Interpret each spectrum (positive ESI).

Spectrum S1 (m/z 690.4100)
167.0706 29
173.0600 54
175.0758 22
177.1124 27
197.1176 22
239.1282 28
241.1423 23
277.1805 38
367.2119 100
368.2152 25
Unknown. tR 17.4 min.

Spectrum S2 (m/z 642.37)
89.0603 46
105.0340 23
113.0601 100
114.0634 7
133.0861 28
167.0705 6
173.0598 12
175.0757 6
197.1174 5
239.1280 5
By mass alone: 113.0601 C6H9O2+, 89.0603 C4H9O2+. Commonly read as 89.0603 (polyethylene glycol unit), though other structures fit. tR 17.4 min.

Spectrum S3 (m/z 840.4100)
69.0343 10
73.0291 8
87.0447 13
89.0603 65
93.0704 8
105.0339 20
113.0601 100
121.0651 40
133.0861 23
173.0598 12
By mass alone: 121.0651 C8H9O+, 113.0601 C6H9O2+, 93.0704 C7H9+, 89.0603 C4H9O2+, 87.0447 C4H7O2+, 73.0291 C3H5O2+, 69.0343 C4H5O+. Commonly read as 89.0603 (polyethylene glycol unit), though other structures fit. tR 17.4 min.

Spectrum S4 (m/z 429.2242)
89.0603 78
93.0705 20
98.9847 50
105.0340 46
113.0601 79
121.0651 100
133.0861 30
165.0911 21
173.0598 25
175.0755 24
By mass alone: 121.0651 C8H9O+, 113.0601 C6H9O2+, 93.0705 C7H9+, 89.0603 C4H9O2+. Commonly read as 89.0603 (polyethylene glycol unit), though other structures fit. tR 17.4 min.

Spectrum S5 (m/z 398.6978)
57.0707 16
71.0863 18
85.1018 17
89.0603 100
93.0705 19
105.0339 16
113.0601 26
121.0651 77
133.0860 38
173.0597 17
By mass alone: 121.0651 C8H9O+, 113.0601 C6H9O2+, 93.0705 C7H9+, 89.0603 C4H9O2+, 85.1018 C6H13+, 71.0863 C5H11+, 57.0707 C4H9+. Commonly read as 89.0603 (polyethylene glycol unit), though other structures fit. tR 17.4 min.

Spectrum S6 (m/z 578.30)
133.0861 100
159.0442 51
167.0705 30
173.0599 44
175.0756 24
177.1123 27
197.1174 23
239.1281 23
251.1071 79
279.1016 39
Unassigned. tR 17.4 min.

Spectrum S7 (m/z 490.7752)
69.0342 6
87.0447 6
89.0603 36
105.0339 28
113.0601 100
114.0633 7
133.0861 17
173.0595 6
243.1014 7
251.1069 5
By mass alone: 113.0601 C6H9O2+, 89.0603 C4H9O2+, 87.0447 C4H7O2+, 69.0342 C4H5O+. Commonly read as 89.0603 (polyethylene glycol unit), though other structures fit. tR 17.4 min.

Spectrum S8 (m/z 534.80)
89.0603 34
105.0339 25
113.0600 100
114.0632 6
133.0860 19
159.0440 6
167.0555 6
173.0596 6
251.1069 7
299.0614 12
By mass alone: 113.0600 C6H9O2+, 89.0603 C4H9O2+. Commonly read as 89.0603 (polyethylene glycol unit), though other structures fit. tR 17.5 min.

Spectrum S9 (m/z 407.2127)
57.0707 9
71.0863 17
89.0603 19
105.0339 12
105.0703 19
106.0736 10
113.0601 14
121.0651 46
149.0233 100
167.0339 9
By mass alone: 121.0651 C8H9O+, 113.0601 C6H9O2+, 105.0703 C8H9+, 89.0603 C4H9O2+, 71.0863 C5H11+, 57.0707 C4H9+. Commonly read as 89.0603 (polyethylene glycol unit), though other structures fit. tR 17.5 min.

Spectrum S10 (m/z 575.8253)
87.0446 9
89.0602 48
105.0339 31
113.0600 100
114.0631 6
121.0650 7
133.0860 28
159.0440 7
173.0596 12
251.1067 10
By mass alone: 113.0600 C6H9O2+, 89.0602 C4H9O2+, 87.0446 C4H7O2+. Commonly read as 89.0602 (polyethylene glycol unit), though other structures fit. tR 17.5 min.

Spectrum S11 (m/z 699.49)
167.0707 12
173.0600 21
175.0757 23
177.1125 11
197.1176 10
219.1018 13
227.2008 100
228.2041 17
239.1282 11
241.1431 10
No annotation. tR 17.5 min.

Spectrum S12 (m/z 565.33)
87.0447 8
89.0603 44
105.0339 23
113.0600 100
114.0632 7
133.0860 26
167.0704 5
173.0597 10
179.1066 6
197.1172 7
By mass alone: 113.0600 C6H9O2+, 89.0603 C4H9O2+, 87.0447 C4H7O2+. Commonly read as 89.0603 (polyethylene glycol unit), though other structures fit. tR 17.5 min.

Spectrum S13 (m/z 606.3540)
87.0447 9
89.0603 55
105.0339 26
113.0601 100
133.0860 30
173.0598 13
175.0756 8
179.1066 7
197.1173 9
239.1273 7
By mass alone: 113.0601 C6H9O2+, 89.0603 C4H9O2+, 87.0447 C4H7O2+. Commonly read as 89.0603 (polyethylene glycol unit), though other structures fit. tR 17.5 min.

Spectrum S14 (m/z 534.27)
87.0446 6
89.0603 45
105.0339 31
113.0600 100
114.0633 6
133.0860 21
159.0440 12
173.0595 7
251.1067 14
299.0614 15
By mass alone: 113.0600 C6H9O2+, 89.0603 C4H9O2+, 87.0446 C4H7O2+. Commonly read as 89.0603 (polyethylene glycol unit), though other structures fit. tR 17.5 min.

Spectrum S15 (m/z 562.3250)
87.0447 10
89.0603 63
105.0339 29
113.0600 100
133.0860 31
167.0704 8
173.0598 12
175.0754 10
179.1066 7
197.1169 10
By mass alone: 113.0600 C6H9O2+, 89.0603 C4H9O2+, 87.0447 C4H7O2+. Commonly read as 89.0603 (polyethylene glycol unit), though other structures fit. tR 17.5 min.

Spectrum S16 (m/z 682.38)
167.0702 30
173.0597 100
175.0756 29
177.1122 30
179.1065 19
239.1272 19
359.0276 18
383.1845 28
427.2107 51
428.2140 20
Unknown. tR 17.6 min.

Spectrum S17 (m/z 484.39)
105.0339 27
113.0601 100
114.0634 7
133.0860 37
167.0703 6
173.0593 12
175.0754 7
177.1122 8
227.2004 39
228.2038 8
By mass alone: 113.0601 C6H9O2+. tR 17.6 min.

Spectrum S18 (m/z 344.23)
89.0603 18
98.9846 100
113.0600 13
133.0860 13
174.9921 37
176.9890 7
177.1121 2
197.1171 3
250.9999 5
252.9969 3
By mass alone: 113.0600 C6H9O2+, 89.0603 C4H9O2+. Commonly read as 89.0603 (polyethylene glycol unit), though other structures fit. tR 17.6 min.

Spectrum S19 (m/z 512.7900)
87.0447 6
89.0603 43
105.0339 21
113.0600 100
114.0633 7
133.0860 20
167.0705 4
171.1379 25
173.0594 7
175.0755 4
By mass alone: 113.0600 C6H9O2+, 89.0603 C4H9O2+, 87.0447 C4H7O2+. Commonly read as 89.0603 (polyethylene glycol unit), though other structures fit. tR 17.6 min.

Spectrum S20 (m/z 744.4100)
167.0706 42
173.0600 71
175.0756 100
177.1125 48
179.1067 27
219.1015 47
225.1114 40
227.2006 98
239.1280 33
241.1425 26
No annotation. tR 17.6 min.

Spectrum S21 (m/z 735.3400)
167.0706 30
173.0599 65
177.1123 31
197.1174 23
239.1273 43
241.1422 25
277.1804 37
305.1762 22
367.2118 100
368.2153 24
Unknown. tR 17.6 min.

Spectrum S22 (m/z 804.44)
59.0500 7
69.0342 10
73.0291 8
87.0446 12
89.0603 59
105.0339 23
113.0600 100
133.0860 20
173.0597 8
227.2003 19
By mass alone: 113.0600 C6H9O2+, 89.0603 C4H9O2+, 87.0446 C4H7O2+, 73.0291 C3H5O2+, 69.0342 C4H5O+, 59.0500 C3H7O+. Commonly read as 89.0603 (polyethylene glycol unit), though other structures fit. tR 17.7 min.

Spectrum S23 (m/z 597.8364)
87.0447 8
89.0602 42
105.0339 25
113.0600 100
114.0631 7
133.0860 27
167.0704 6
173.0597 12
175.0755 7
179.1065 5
By mass alone: 113.0600 C6H9O2+, 89.0602 C4H9O2+, 87.0447 C4H7O2+. Commonly read as 89.0602 (polyethylene glycol unit), though other structures fit. tR 17.7 min.

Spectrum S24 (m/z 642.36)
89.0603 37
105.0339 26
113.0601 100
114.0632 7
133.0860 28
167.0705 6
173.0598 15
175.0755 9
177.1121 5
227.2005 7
By mass alone: 113.0601 C6H9O2+, 89.0603 C4H9O2+. Commonly read as 89.0603 (polyethylene glycol unit), though other structures fit. tR 17.7 min.

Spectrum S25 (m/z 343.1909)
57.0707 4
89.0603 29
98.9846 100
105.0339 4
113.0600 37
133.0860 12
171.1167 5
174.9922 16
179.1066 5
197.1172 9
By mass alone: 113.0600 C6H9O2+, 89.0603 C4H9O2+. Commonly read as 89.0603 (polyethylene glycol unit), though other structures fit. tR 17.7 min.

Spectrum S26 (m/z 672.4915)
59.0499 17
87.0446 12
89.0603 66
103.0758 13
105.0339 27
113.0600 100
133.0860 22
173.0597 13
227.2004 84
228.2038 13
By mass alone: 113.0600 C6H9O2+, 103.0758 C5H11O2+, 89.0603 C4H9O2+, 87.0446 C4H7O2+, 59.0499 C3H7O+. Commonly read as 89.0603 (polyethylene glycol unit), though other structures fit. tR 17.8 min.

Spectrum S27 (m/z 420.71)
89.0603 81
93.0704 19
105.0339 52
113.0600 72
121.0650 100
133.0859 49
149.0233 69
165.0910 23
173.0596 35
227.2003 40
By mass alone: 113.0600 C6H9O2+, 93.0704 C7H9+, 89.0603 C4H9O2+. Commonly read as 89.0603 (polyethylene glycol unit), though other structures fit. tR 17.8 min.

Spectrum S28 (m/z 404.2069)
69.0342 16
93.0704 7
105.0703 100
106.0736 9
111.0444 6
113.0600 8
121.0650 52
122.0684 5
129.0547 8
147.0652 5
By mass alone: 113.0600 C6H9O2+, 111.0444 C6H7O2+, 105.0703 C8H9+, 93.0704 C7H9+, 69.0342 C4H5O+. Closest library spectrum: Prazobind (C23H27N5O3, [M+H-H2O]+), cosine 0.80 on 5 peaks; too weak to name it. tR 17.8 min.

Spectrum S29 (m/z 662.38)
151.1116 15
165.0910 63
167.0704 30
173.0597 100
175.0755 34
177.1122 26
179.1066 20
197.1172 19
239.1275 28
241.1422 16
Unknown. tR 17.8 min.

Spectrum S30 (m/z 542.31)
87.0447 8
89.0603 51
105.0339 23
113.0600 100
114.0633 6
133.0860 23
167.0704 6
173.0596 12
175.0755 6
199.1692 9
By mass alone: 113.0600 C6H9O2+, 89.0603 C4H9O2+, 87.0447 C4H7O2+. Commonly read as 89.0603 (polyethylene glycol unit), though other structures fit. tR 17.8 min.

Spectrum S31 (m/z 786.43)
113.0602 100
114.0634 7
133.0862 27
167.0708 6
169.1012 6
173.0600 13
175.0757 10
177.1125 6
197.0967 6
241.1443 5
By mass alone: 169.1012 C13H13+, 113.0602 C6H9O2+. tR 17.8 min.

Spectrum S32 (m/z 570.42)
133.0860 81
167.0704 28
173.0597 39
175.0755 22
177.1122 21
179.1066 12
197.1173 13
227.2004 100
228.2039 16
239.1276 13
Unknown. tR 17.8 min.

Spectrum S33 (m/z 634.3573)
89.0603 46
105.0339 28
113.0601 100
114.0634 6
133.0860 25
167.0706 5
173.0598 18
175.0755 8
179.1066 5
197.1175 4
By mass alone: 113.0601 C6H9O2+, 89.0603 C4H9O2+. Commonly read as 89.0603 (polyethylene glycol unit), though other structures fit. tR 17.9 min.

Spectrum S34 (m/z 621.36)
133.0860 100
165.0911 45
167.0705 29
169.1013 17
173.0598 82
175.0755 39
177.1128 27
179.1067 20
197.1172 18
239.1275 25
By mass alone: 169.1013 C13H13+. tR 17.9 min.

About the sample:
Species: Theonella swinhoei
Mass spectrometer: Q Exactive
Preparation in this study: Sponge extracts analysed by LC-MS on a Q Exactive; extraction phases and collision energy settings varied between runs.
Title: Theonella swinhoei (white chemotype)
MassIVE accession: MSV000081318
